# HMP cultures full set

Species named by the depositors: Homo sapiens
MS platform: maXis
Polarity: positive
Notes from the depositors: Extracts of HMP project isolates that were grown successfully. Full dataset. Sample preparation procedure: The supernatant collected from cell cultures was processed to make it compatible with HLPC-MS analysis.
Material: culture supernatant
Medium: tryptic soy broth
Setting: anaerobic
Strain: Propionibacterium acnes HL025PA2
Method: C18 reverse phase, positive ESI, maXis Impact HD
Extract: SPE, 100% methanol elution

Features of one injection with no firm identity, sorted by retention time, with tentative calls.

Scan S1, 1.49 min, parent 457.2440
261.123 [1.000] "C14H17N2O3+ loss of C10H16N2O2"
197.129 [0.423] "C10H17N2O2+"
136.073 [0.137]
155.079 [0.134]
262.125 [0.131]
129.104 [0.046]
107.050 [0.046] "C7H7O+"
154.072 [0.044] "C4H12NO5+"
229.152 [0.039]
169.137 [0.036]
341.258 [0.032]
198.131 [0.031]
84.082 [0.030]
233.126 [0.030]
98.058 [0.026]
147.042 [0.024]
141.135 [0.023]
342.260 [0.023]
Identity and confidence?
Tentatively Mabetailiamide, CC(C)C1NC(=O)C2CCCN2C(=O)C(Cc2ccc(O)cc2)NC(=O)C2CCCN2C1=O or a related isomer (C24H32N4O5, [M+H]+). Class: Carboxylic acids and derivatives. Estimated probability 0.58.
Structure candidates for C24H32N4O5 [M+H]+, most likely first: Mabetailiamide, CC(C)C1NC(=O)C2CCCN2C(=O)C(Cc2ccc(O)cc2)NC(=O)C2CCCN2C1=O 0.58; other 0.42

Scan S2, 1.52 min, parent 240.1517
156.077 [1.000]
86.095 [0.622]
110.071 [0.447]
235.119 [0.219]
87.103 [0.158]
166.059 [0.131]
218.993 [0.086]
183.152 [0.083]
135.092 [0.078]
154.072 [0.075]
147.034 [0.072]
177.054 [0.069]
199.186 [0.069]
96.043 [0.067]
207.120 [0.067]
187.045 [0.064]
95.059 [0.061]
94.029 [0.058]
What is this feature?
Small ions: 86.095 C5H12N+. Often a marker: 86.095 (leucine or isoleucine immonium); isomers are possible.

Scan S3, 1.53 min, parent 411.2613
213.123 [1.000] "C10H17N2O3+ loss of C10H18N2O2"
116.069 [0.135]
214.129 [0.113]
171.149 [0.089] "C9H19N2O+"
199.145 [0.060]
343.911 [0.029]
365.686 [0.029]
86.097 [0.024]
172.152 [0.022]
177.030 [0.022]
213.059 [0.021]
317.095 [0.021]
110.071 [0.020]
147.077 [0.020]
289.106 [0.019]
81.032 [0.017]
291.042 [0.017]
336.102 [0.017]
Identity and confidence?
[M+H]+ of C20H34N4O5; probably CC(C)C(N)C(=O)NC(C(=O)N1CCCC1C(=O)N1CCCC1C(=O)O)C(C)C or a near isomer. Class: Polypeptides. Estimated probability 0.76.
Structure candidates for C20H34N4O5 [M+H]+, most likely first: CC(C)C(N)C(=O)NC(C(=O)N1CCCC1C(=O)N1CCCC1C(=O)O)C(C)C 0.76; other 0.24

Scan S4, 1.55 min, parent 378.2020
235.144 [1.000] "C13H19N2O2+ loss of C6H9NO3"
136.076 [0.801] "C8H10NO+"
116.070 [0.682] "C5H10NO2+"
263.139 [0.256] "C14H19N2O3+ loss of C5H9NO2"
315.066 [0.226]
119.047 [0.164] "C6H5N3+•"
242.023 [0.105]
250.035 [0.102]
84.962 [0.100]
215.133 [0.094]
263.114 [0.092]
297.114 [0.092]
175.080 [0.089]
280.135 [0.086]
181.026 [0.084]
218.067 [0.084]
313.070 [0.084]
82.947 [0.081]
Annotation?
Ion C19H28N3O5+, likely [M+H]+ of C19H27N3O5; structure open. Class: Carboxylic acids and derivatives. Estimated probability 0.83.
Structure candidates for C19H27N3O5 [M+H]+, most likely first: Val-Tyr-Pro, CC(C)C(N)C(=O)NC(Cc1ccc(O)cc1)C(=O)N1CCCC1C(=O)O 0.21; Tyr-Val-Pro, CC(C)C(NC(=O)C(N)Cc1ccc(O)cc1)C(=O)N1CCCC1C(=O)O 0.17; other 0.62

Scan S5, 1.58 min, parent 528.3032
217.118 [1.000] "C9H17N2O4+"
312.191 [0.988] "C15H26N3O4+"
528.299 [0.798] "precursor"
183.148 [0.704] "C10H19N2O+"
318.167 [0.540]
211.145 [0.405] "C11H19N2O2+"
218.116 [0.223]
510.278 [0.188]
313.194 [0.167]
319.176 [0.135]
209.047 [0.129]
203.068 [0.117] "C10H9N3O2+•"
204.024 [0.117] "C5H6N3O6+"
302.983 [0.111]
130.085 [0.109] "C6H12NO2+"
268.160 [0.100] "C8H22N5O5+"
316.104 [0.094] "C13H18NO8+"
492.724 [0.094]
What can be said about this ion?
Ion formula probably C24H42N5O8+. Estimated probability 0.57.

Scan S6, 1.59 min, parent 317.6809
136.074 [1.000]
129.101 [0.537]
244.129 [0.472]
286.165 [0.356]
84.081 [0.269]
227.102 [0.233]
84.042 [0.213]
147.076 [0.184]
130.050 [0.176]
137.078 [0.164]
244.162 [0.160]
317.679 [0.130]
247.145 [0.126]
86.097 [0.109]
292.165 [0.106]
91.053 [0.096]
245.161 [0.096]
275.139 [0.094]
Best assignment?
Small ions: 86.097 C5H12N+, 84.081 C5H10N+. Often a marker: 84.081 (lysine or pipecolate immonium); isomers are possible.

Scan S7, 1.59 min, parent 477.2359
229.155 [1.000] "C11H21N2O3+"
249.092 [0.651]
214.048 [0.237]
230.157 [0.162]
263.108 [0.150]
230.114 [0.132] "C9H16N3O4+"
150.057 [0.125] "C5H12NO2S+"
378.240 [0.102]
168.065 [0.100] "C8H10NO3+"
250.095 [0.097]
157.099 [0.095]
477.233 [0.090] "precursor"
364.221 [0.085] "C19H30N3O4+ loss of CH7NO3S"
205.067 [0.082] "C12H13OS+"
214.938 [0.082]
399.669 [0.082]
140.073 [0.080]
213.765 [0.080]
Best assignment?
Ion C20H37N4O7S+, likely [M+H]+ of C20H36N4O7S; structure open. This scan alone may not settle the call. Estimated probability 0.79.
Structure candidates for C20H36N4O7S [M+H]+, most likely first: CCC(C)C(NC(=O)C1CCCN1C(=O)C(CCS(C)=O)NC(=O)C(N)C(C)O)C(=O)O (in silico) 0.07; CC(C)CC(NC(=O)C1CCCN1C(=O)C(CCS(C)=O)NC(=O)C(N)C(C)O)C(=O)O (in silico) 0.03; other 0.90

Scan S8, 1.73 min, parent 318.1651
120.079 [1.000] "C8H10N+ loss of C5H14N2O6"
244.165 [0.536] "C11H22N3O3+ loss of C2H2O3"
129.101 [0.518] "C6H13N2O+ loss of C7H11NO5"
286.168 [0.417]
136.076 [0.333] "C8H10NO+ loss of C5H14N2O5"
84.078 [0.268]
244.129 [0.205] "C10H18N3O4+ loss of C3H6O2"
91.055 [0.179] "C7H7+"
153.104 [0.161]
227.116 [0.161] "C11H17NO4+•"
318.165 [0.161] "precursor"
199.116 [0.155]
125.071 [0.149] "C6H9N2O+ loss of C7H15NO5"
300.171 [0.146]
233.160 [0.140]
201.139 [0.128]
226.150 [0.125]
86.093 [0.119]
Best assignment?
Ion formula probably C13H24N3O6+. This scan alone may not settle the call. Estimated probability 0.76.

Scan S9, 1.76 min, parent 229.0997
181.096 [1.000] "C9H13N2O2+ loss of CH4S"
229.099 [0.606] "precursor"
125.070 [0.258] "C6H9N2O+ loss of C4H8OS"
153.101 [0.120] "C8H13N2O+ loss of C2H4OS"
182.098 [0.086]
104.053 [0.039]
84.044 [0.025]
201.105 [0.012]
153.062 [0.011]
126.069 [0.011]
Which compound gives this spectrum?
Tentatively cyclo(methionylpropyl), CSCCC1NC(=O)C2CCCN2C1=O or a related isomer (C10H16N2O2S, [M+H]+). Estimated probability 0.60.
Structure candidates for C10H16N2O2S [M+H]+, most likely first: cyclo(methionylpropyl), CSCCC1NC(=O)C2CCCN2C1=O 0.60; other 0.40

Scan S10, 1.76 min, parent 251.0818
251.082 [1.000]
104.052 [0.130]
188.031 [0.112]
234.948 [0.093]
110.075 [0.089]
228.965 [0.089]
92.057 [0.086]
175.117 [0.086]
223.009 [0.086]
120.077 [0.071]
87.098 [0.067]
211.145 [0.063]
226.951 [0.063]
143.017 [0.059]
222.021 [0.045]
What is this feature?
Ion formula C10H16N2NaO2S+; adduct and structure open. This ion alone may not settle the call.

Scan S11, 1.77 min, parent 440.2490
229.152 [1.000]
212.102 [0.458] "C9H14N3O3+"
440.255 [0.210]
184.110 [0.179]
343.200 [0.110]
229.108 [0.101]
267.129 [0.090] "C8H19N4O6+ loss of C12H15N"
167.074 [0.078]
230.161 [0.069] "C9H20N5O2+"
251.072 [0.065]
318.055 [0.060]
292.138 [0.056] "C13H18N5O3+ loss of C7H16O3"
393.695 [0.056]
181.094 [0.054]
195.073 [0.054]
255.108 [0.054] "C10H15N4O4+ loss of C10H19NO2"
309.170 [0.054]
86.097 [0.052] "C5H12N+"
What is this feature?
Ion C20H34N5O6+, likely [M+H]+ of C20H33N5O6; structure open. This scan alone may not settle the call. Estimated probability 0.82.

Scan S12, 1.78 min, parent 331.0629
303.070 [1.000] "C16H13ClFN2O+ loss of CO"
331.064 [0.378] "precursor"
301.031 [0.260] "C16H9ClFNO2+•"
84.960 [0.144]
329.029 [0.141]
86.095 [0.131]
299.013 [0.131] "C16H7ClFNO2+•"
185.161 [0.125]
245.004 [0.125] "C13H5ClFNO+•"
102.971 [0.122]
209.103 [0.115]
226.997 [0.109]
86.033 [0.099]
285.108 [0.099]
173.129 [0.093]
171.014 [0.090]
256.147 [0.090]
116.069 [0.087]
Annotation?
Ion formula probably C17H13ClFN2O2+. Estimated probability 0.89.
Structure candidates for C17H14ClFN2O3 [M+H-H2O]+, most likely first: Doxefazepam, O=C1C(O)N=C(c2ccccc2F)c2cc(Cl)ccc2N1CCO 0.30; other 0.70

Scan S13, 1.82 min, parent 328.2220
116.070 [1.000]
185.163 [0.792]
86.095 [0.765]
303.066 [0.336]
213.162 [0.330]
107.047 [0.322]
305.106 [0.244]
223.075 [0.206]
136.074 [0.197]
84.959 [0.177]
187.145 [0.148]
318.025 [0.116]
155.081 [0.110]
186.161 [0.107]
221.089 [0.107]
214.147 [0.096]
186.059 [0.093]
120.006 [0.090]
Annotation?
Ion C16H30N3O4+, likely [M+H]+ of C16H29N3O4; structure open.

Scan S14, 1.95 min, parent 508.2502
508.250 [1.000] "precursor"
110.072 [0.302] "C5H8N3+"
419.203 [0.218] "C19H27N6O5+ loss of C3H7NO2"
227.118 [0.128] "C14H15N2O+"
392.217 [0.101]
391.207 [0.094] "C18H27N6O4+ loss of C4H7NO3"
420.209 [0.092]
251.144 [0.088]
446.716 [0.082]
156.079 [0.080]
304.009 [0.080]
491.748 [0.080]
311.828 [0.069]
86.105 [0.067]
164.085 [0.067]
138.065 [0.063] "C6H8N3O+"
230.981 [0.063]
223.151 [0.061] "C6H19N6O3+"
What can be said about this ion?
Ion C22H34N7O7+, likely [M+H]+ of C22H33N7O7; structure open. This scan alone may not settle the call. Estimated probability 0.79.

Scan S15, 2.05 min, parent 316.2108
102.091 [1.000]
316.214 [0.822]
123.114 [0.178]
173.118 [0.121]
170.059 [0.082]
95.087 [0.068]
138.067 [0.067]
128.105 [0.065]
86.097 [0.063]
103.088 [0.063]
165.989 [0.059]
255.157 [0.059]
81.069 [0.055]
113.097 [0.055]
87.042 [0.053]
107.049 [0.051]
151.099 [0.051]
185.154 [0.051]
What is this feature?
Ranked ion formulas (unconfirmed): C16H30NO5+ (score 0.37, explains 73%). Small ions: 113.097 C7H13O+, 86.097 C5H12N+.

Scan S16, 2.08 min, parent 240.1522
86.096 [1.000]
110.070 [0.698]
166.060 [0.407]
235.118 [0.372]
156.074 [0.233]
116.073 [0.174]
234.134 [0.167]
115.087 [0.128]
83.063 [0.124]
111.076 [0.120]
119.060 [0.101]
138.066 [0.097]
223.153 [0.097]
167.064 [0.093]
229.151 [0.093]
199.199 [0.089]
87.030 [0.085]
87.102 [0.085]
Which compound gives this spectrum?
Small ions: 86.096 C5H12N+. Often a marker: 86.096 (leucine or isoleucine immonium); isomers are possible.

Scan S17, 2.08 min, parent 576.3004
314.170 [1.000] "C14H24N3O5+"
576.296 [0.706] "precursor"
110.069 [0.294]
315.171 [0.262] "C18H23N2O3+"
155.095 [0.255]
245.125 [0.227] "C9H17N4O4+"
468.260 [0.227]
217.119 [0.219] "C9H17N2O4+"
419.720 [0.194]
420.220 [0.189]
350.144 [0.182] "C15H20N5O5+"
266.123 [0.180]
249.098 [0.164] "C11H13N4O3+"
235.123 [0.161] "C16H15N2+"
120.046 [0.150]
468.744 [0.142]
376.191 [0.136] "C15H28N4O7+•"
428.218 [0.131] "C23H30N3O5+ loss of C5H12N2O3"
Annotation?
Ion C28H42N5O8+, likely [M+H]+ of C28H41N5O8; structure open. This scan alone may not settle the call. Estimated probability 0.70.

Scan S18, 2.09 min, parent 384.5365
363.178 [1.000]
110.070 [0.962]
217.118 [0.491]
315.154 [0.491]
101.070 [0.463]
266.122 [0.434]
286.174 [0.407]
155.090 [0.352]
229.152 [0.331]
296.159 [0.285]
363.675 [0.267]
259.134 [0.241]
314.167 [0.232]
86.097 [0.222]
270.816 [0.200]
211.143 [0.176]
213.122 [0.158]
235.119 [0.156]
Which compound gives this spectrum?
Small ions: 101.070 C4H9N2O+, 86.097 C5H12N+. Often a marker: 86.097 (leucine or isoleucine immonium); isomers are possible.

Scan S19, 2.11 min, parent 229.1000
181.096 [1.000] "C9H13N2O2+ loss of CH4S"
229.100 [0.120] "precursor"
125.070 [0.106] "C6H9N2O+ loss of C4H8OS"
182.100 [0.099]
153.101 [0.026]
What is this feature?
Tentatively cyclo(methionylpropyl), CSCCC1NC(=O)C2CCCN2C1=O or a related isomer (C10H16N2O2S, [M+H]+). Estimated probability 0.60.
Structure candidates for C10H16N2O2S [M+H]+, most likely first: cyclo(methionylpropyl), CSCCC1NC(=O)C2CCCN2C1=O 0.60; other 0.40

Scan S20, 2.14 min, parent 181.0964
181.096 [1.000] "precursor"
125.070 [0.144] "C6H9N2O+ loss of C3H4O"
153.100 [0.044]
97.990 [0.019]
81.051 [0.010]
92.012 [0.010]
126.078 [0.009]
136.953 [0.009]
132.031 [0.008]
102.053 [0.007]
148.058 [0.007]
130.970 [0.007]
141.954 [0.007]
163.084 [0.007]
134.010 [0.006]
153.132 [0.006]
157.971 [0.006]
165.057 [0.006]
Which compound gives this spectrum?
Ion formula C9H13N2O2+; adduct and structure open. This scan alone may not settle the call. Estimated probability 0.97.

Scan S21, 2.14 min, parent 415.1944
136.074 [1.000] "C6H8N4+•"
227.115 [0.346] "C14H15N2O+ loss of C7H12N2O4"
244.144 [0.302] "C14H18N3O+ loss of C7H9NO4"
110.071 [0.284] "C5H8N3+"
407.205 [0.228]
239.099 [0.182]
257.081 [0.176] "C15H13O4+ loss of C6H14N4O"
303.063 [0.170]
137.075 [0.157]
273.144 [0.157] "C12H21N2O5+ loss of C9H6N2"
282.156 [0.157] "C14H22N2O4+•"
397.192 [0.130]
410.902 [0.123]
379.214 [0.120]
169.068 [0.117]
185.095 [0.117] "C13H13O+"
321.151 [0.117]
413.140 [0.114]
What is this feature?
Ion formula probably C21H27N4O5+. This scan alone may not settle the call. Estimated probability 0.71.

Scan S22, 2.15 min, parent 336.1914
120.080 [1.000] "C8H10N+"
86.096 [0.952] "C5H12N+"
223.107 [0.839] "C11H15N2O3+ loss of C6H11NO"
233.164 [0.831] "C14H21N2O+ loss of C3H5NO3"
261.159 [0.291] "C15H21N2O2+ loss of C2H5NO2"
224.111 [0.149]
244.164 [0.130] "C11H22N3O3+ loss of C6H4O"
234.168 [0.111]
121.084 [0.110]
110.072 [0.084] "C5H8N3+"
262.163 [0.069]
129.101 [0.067] "C6H13N2O+"
336.196 [0.059]
298.155 [0.057]
87.098 [0.054]
84.081 [0.046] "C5H10N+"
240.130 [0.044]
147.112 [0.038]
Identity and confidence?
Tentatively Leu-Phe-Gly, CC(C)CC(N)C(=O)NC(Cc1ccccc1)C(=O)NCC(=O)O or a related isomer (C17H25N3O4, [M+H]+). Class: Polypeptides. Estimated probability 0.52.
Structure candidates for C17H25N3O4 [M+H]+, most likely first: Leu-Phe-Gly, CC(C)CC(N)C(=O)NC(Cc1ccccc1)C(=O)NCC(=O)O 0.38; Ile-Phe-Gly, CCC(C)C(N)C(=O)NC(Cc1ccccc1)C(=O)NCC(=O)O 0.07; other 0.55

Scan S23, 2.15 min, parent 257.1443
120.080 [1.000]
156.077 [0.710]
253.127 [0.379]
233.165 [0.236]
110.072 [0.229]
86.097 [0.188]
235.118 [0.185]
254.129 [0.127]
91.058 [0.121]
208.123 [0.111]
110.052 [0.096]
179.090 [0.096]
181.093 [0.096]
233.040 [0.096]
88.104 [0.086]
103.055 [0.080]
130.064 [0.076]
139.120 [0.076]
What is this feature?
Small ions: 120.080 C8H10N+, 86.097 C5H12N+. Often a marker: 120.080 (phenylalanine immonium), 86.097 (leucine or isoleucine immonium); isomers are possible.

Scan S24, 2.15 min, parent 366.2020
120.080 [1.000] "C8H10N+"
233.166 [0.629] "C14H21N2O+ loss of C4H7NO4"
261.158 [0.417] "C15H21N2O2+ loss of C3H7NO3"
86.095 [0.316] "C5H12N+"
234.170 [0.197]
219.139 [0.168]
110.071 [0.155] "C5H8N3+"
87.100 [0.122]
121.081 [0.090]
213.148 [0.071] "C12H21O3+ loss of C6H7N3O2"
314.914 [0.071]
112.084 [0.068]
159.093 [0.064]
170.051 [0.064]
274.138 [0.064] "C11H20N3O5+ loss of C7H8"
139.093 [0.060]
125.069 [0.059]
273.152 [0.059]
Annotation?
Ion C18H28N3O5+, likely [M+H]+ of C18H27N3O5; structure open. Estimated probability 0.90.
Structure candidates for C18H27N3O5 [M+H]+, most likely first: Phe-Leu-Ser, CC(C)CC(NC(=O)C(N)Cc1ccccc1)C(=O)NC(CO)C(=O)O 0.21; Leu-Phe-Ser, CC(C)CC(N)C(=O)NC(Cc1ccccc1)C(=O)NC(CO)C(=O)O 0.09; Phe-Ile-Ser, CCC(C)C(NC(=O)C(N)Cc1ccccc1)C(=O)NC(CO)C(=O)O 0.08; Leu-Ser-Phe, CC(C)CC(N)C(=O)NC(CO)C(=O)NC(Cc1ccccc1)C(=O)O 0.06; other 0.56

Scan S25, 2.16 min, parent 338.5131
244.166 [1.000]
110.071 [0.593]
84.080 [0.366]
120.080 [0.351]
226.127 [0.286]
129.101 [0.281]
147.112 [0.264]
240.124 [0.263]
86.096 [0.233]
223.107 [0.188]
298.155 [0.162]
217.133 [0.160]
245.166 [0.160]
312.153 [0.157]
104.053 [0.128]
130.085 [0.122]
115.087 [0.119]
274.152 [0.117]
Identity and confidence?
Small ions: 120.080 C8H10N+, 115.087 C5H11N2O+, 86.096 C5H12N+, 84.080 C5H10N+. Often a marker: 120.080 (phenylalanine immonium), 86.096 (leucine or isoleucine immonium), 84.080 (lysine or pipecolate immonium); isomers are possible.
